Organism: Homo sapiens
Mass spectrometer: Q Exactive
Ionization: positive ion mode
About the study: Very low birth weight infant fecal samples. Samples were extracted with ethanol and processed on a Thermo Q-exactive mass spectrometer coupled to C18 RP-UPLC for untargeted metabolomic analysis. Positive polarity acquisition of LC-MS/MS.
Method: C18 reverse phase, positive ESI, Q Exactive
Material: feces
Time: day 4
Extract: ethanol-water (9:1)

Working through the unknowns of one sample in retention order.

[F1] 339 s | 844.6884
(60.0449 m/z, 1.000) (C2H6NO+)
(262.2525 m/z, 0.538) (C18H32N+)
(280.2629 m/z, 0.485) (C18H34NO+)
(664.6235 m/z, 0.356) (C42H82NO4+)
(71.0857 m/z, 0.247) (C5H11+)
(57.0702 m/z, 0.229) (C4H9+)
(85.1014 m/z, 0.168) (C6H13+)
(81.0701 m/z, 0.161) (C6H9+)
(298.2736 m/z, 0.160) (C18H36NO2+)
(69.0703 m/z, 0.158) (C5H9+)
(665.6284 m/z, 0.150)
(95.0854 m/z, 0.149) (C7H11+)
(282.2790 m/z, 0.135) (C18H36NO+)
(89.0599 m/z, 0.131)
Which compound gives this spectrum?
A weak lead: HexCer 42:1;O4, C48H93NO10, [M+H]+.

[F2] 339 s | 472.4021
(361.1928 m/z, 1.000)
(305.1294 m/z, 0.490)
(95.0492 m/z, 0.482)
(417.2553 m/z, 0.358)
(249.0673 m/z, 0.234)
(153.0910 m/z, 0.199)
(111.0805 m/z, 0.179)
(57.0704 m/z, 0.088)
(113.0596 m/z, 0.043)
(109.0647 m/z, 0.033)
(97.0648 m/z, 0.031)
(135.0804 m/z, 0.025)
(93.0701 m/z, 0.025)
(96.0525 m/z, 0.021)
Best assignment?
Ion formula probably C27H54NO5+. Some main peaks are unassigned, so the spectrum may be mixed.

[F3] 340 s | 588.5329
(588.5325 m/z, 1.000) (C36H71NNaO3+ precursor)
(71.0859 m/z, 0.437) (C5H11+)
(89.0598 m/z, 0.408)
(85.1012 m/z, 0.251) (C6H13+)
(57.0704 m/z, 0.244) (C4H9+)
(133.0859 m/z, 0.129)
(81.0700 m/z, 0.128) (C6H9+)
(87.0442 m/z, 0.101) (C4H7O2+)
(95.0855 m/z, 0.052) (C7H11+)
(147.0808 m/z, 0.047) (C10H11O+)
(243.1351 m/z, 0.046)
(95.0491 m/z, 0.043) (C6H7O+)
(121.0647 m/z, 0.043) (C8H9O+)
(447.3467 m/z, 0.038)
Best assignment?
A weak lead: Cer 36:1;O2, C36H71NO3, [M+Na]+.
